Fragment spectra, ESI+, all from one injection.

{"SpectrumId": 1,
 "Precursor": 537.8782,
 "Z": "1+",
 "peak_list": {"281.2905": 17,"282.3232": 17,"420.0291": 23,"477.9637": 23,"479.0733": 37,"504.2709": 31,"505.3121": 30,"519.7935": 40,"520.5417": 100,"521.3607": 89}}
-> Likely inorganic or metal-containing ion. This scan alone may not settle the call. It comes off at 75.1 min.

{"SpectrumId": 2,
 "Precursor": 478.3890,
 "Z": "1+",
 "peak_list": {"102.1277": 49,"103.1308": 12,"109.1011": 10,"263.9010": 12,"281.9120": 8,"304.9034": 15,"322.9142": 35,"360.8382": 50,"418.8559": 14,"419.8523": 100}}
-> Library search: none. Formula: undetermined. Fragments with one fitting formula: 109.1011 C8H13+, 102.1277 C6H16N+. It comes off at 75.1 min.

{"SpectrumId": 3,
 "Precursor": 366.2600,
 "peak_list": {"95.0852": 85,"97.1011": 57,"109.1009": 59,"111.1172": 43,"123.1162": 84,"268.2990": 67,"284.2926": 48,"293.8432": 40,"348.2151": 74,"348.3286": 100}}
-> Tentative composition C21H36NO4+. This scan alone may not settle the call. It comes off at 75.2 min.

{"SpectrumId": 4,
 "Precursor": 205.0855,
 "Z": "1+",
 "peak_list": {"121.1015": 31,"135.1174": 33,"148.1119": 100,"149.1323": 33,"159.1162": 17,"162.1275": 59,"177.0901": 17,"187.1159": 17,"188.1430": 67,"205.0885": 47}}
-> Tentative composition C12H13O3+. The call may need more than this one scan. It comes off at 75.4 min.

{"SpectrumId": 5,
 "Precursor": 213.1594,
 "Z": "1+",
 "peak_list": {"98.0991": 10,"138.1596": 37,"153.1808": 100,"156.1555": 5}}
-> Tentative composition C11H21N2O2+. Some main peaks are unassigned, so the spectrum may be mixed. It comes off at 75.5 min.

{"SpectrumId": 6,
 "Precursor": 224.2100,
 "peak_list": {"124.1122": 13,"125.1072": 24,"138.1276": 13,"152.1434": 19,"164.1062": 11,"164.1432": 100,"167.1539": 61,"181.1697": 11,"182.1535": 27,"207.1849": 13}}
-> Likely formula C13H25N3 ([M+H]+, ion C13H26N3+). It comes off at 75.5 min.
Candidates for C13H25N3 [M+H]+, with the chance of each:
- CC(C)C1N2CC3(C)CN1CC(C)(C2)C3N: 0.11
- other: 0.89

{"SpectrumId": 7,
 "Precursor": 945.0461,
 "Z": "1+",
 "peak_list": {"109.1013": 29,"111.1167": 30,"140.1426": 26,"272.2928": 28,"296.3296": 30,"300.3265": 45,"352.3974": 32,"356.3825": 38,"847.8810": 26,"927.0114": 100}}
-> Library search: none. Formula: undetermined. Fragments with one fitting formula: 140.1426 C9H18N+, 111.1167 C8H15+, 109.1013 C8H13+. It comes off at 75.5 min.

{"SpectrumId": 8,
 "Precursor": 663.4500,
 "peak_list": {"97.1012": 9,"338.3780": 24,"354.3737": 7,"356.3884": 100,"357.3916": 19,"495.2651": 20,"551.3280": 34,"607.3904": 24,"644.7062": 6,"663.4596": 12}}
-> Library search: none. Formula: undetermined. Precursor loses C4H8 to 607.3904. Fragments with one fitting formula: 97.1012 C7H13+. It comes off at 75.5 min.

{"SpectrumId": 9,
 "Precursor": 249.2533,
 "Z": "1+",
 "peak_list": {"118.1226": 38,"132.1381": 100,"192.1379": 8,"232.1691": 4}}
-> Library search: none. Formula: undetermined. Fragments with one fitting formula: 132.1381 C7H18NO+, 118.1226 C6H16NO+. It comes off at 75.5 min.

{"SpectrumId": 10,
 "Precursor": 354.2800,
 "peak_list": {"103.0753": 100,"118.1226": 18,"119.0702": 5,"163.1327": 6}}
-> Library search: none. Formula: undetermined. Fragments with one fitting formula: 163.1327 C8H19O3+, 119.0702 C5H11O3+, 118.1226 C6H16NO+. It comes off at 75.9 min.

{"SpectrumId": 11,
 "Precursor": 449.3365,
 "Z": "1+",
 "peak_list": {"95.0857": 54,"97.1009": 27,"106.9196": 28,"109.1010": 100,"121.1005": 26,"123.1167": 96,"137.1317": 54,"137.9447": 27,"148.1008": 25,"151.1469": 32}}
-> Tentative composition C26H45N2O4+. This scan alone may not settle the call. It comes off at 75.9 min.

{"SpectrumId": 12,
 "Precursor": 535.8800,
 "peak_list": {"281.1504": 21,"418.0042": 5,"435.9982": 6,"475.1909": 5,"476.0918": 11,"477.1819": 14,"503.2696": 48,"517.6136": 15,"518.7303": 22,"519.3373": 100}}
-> Likely siloxane background ion. This scan alone may not settle the call. It comes off at 76.0 min.

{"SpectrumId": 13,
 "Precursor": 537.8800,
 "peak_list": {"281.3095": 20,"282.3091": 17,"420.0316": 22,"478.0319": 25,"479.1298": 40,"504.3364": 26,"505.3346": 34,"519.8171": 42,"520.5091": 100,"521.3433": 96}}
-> Likely inorganic or metal-containing ion. This scan alone may not settle the call. It comes off at 76.1 min.

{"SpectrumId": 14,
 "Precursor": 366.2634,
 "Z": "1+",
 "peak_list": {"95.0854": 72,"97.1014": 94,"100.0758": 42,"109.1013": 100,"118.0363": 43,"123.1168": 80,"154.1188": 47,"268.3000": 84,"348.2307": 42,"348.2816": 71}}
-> Tentative composition C21H36NO4+. It comes off at 76.2 min.

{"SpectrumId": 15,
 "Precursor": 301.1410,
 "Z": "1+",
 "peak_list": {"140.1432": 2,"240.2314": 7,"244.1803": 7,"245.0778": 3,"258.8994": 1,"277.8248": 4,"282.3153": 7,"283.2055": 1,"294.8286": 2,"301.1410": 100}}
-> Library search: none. Formula: undetermined. Precursor loses C4H8 to 245.0778. Fragments with one fitting formula: 140.1432 C9H18N+. It comes off at 76.3 min.

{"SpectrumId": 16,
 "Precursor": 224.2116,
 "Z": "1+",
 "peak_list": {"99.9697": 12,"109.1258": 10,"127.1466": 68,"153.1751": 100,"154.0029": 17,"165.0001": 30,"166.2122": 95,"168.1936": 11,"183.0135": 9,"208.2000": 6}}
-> The ion is C13H26N3+. This scan alone may not settle the call. Some main peaks are unassigned, so the spectrum may be mixed. It comes off at 76.5 min.

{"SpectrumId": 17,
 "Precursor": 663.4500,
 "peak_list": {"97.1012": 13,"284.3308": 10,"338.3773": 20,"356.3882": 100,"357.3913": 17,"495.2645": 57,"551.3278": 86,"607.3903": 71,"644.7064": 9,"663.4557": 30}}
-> The ion is C42H64O4P+. This scan alone may not settle the call. It comes off at 76.6 min.

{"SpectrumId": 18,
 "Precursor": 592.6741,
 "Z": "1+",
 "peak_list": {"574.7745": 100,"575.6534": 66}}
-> Tentative composition C41H86N+. This scan alone may not settle the call. It comes off at 76.7 min.

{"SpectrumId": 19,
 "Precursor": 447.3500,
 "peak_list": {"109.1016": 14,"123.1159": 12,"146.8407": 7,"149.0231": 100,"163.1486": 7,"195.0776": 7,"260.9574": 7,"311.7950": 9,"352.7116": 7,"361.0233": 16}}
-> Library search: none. Candidate ion formulas, none certain: C25H51O4S+ (47% of fragment height). Fragments with one fitting formula: 163.1486 C12H19+, 109.1016 C8H13+. It comes off at 76.8 min.

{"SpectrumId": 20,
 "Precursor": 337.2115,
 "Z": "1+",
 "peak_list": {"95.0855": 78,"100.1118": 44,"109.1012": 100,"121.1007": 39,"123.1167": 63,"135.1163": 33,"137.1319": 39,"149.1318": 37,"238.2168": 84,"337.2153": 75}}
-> Tentative composition C18H29N2O4+. It comes off at 76.8 min.

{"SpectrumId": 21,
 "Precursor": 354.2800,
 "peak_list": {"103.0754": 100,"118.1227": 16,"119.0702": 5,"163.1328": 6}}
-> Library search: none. Formula: undetermined. Fragments with one fitting formula: 163.1328 C8H19O3+, 118.1227 C6H16NO+. It comes off at 76.9 min.

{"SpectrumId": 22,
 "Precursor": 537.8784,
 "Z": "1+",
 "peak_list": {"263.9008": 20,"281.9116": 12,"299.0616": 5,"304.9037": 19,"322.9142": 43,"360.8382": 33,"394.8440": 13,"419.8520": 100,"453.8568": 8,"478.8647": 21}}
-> Likely inorganic or metal-containing ion. It comes off at 77.1 min.

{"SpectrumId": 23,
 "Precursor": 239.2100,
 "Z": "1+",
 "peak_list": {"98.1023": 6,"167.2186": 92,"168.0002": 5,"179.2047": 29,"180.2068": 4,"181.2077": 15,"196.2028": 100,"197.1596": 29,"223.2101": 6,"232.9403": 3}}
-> The ion is C14H27N2O+. This scan alone may not settle the call. Some main peaks are unassigned, so the spectrum may be mixed. It comes off at 77.1 min.

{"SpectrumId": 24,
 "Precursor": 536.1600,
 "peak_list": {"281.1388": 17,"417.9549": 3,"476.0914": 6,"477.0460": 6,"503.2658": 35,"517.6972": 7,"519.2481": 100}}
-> Likely siloxane background ion. This scan alone may not settle the call. It comes off at 77.2 min.

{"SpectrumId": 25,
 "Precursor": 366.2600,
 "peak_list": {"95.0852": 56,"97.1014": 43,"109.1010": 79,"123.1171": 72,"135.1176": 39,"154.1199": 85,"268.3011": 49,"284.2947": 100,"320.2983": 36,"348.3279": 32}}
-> Tentative composition C21H36NO4+. This scan alone may not settle the call. It comes off at 77.3 min.

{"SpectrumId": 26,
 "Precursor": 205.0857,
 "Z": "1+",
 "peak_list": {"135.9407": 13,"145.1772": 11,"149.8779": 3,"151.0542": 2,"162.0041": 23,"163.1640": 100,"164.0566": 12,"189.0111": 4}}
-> Tentative composition C12H13O3+. This scan alone may not settle the call. Some main peaks are unassigned, so the spectrum may be mixed. It comes off at 77.6 min.

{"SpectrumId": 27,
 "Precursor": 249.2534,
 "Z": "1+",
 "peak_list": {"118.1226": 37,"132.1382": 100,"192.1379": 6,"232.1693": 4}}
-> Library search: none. Formula: undetermined. Fragments with one fitting formula: 132.1382 C7H18NO+, 118.1226 C6H16NO+. It comes off at 77.6 min.

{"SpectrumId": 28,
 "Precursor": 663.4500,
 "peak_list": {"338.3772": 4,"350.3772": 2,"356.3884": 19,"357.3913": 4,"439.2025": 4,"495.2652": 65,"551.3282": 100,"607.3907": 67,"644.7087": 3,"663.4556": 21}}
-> Tentatively Tris(2,4-di-tert-butylphenyl)phosphate, CC(C)(C)c1ccc(OP(=O)(Oc2ccc(C(C)(C)C)cc2C(C)(C)C)Oc2ccc(C(C)(C)C)cc2C(C)(C)C)c(C(C)(C)C)c1 (C42H63O4P, [M+H]+). It comes off at 77.6 min.
Candidates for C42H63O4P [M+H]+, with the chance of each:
- Tris(2,4-di-tert-butylphenyl)phosphate, CC(C)(C)c1ccc(OP(=O)(Oc2ccc(C(C)(C)C)cc2C(C)(C)C)Oc2ccc(C(C)(C)C)cc2C(C)(C)C)c(C(C)(C)C)c1: 0.65
- other: 0.35

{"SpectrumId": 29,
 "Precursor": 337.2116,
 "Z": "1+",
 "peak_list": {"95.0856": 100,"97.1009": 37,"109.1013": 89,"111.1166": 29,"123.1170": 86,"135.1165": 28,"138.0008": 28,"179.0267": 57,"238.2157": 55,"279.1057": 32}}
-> Tentative composition C18H29N2O4+. This scan alone may not settle the call. It comes off at 77.8 min.

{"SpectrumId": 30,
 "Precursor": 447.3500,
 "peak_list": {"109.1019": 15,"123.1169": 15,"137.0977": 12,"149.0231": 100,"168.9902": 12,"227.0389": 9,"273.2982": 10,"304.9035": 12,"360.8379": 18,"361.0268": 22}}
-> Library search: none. Formula: undetermined. Fragments with one fitting formula: 123.1169 C9H15+, 109.1019 C8H13+. It comes off at 77.8 min.

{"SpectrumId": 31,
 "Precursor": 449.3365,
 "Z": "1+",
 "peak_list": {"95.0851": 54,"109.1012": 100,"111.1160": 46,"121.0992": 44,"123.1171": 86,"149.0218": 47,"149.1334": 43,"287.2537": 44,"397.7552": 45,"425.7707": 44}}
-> Tentative composition C26H45N2O4+. This scan alone may not settle the call. It comes off at 77.9 min.

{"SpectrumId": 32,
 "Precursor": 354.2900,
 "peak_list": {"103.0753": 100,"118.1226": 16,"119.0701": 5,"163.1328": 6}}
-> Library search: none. Formula: undetermined. Fragments with one fitting formula: 119.0701 C5H11O3+, 118.1226 C6H16NO+. It comes off at 78.0 min.

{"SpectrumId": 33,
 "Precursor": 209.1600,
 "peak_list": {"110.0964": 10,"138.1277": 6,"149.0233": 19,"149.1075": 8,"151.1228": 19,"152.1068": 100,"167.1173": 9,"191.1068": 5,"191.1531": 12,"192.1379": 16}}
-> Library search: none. Formula: undetermined. It comes off at 78.0 min.

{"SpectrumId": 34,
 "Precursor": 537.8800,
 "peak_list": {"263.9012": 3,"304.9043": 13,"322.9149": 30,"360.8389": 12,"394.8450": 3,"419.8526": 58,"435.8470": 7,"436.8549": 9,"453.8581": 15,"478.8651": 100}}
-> Likely inorganic or metal-containing ion. It comes off at 78.1 min.

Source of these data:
Organism: Homo sapiens
MS platform: LTQ Orbitrap Velos
Sample metadata: material: primary human airway epithelial cells; method: lipidomics LC-MS/MS positive mode, HSS T3 column, LTQ Orbitrap Velos; time: 24 h; treatment: icMERS-CoV infection
Dataset: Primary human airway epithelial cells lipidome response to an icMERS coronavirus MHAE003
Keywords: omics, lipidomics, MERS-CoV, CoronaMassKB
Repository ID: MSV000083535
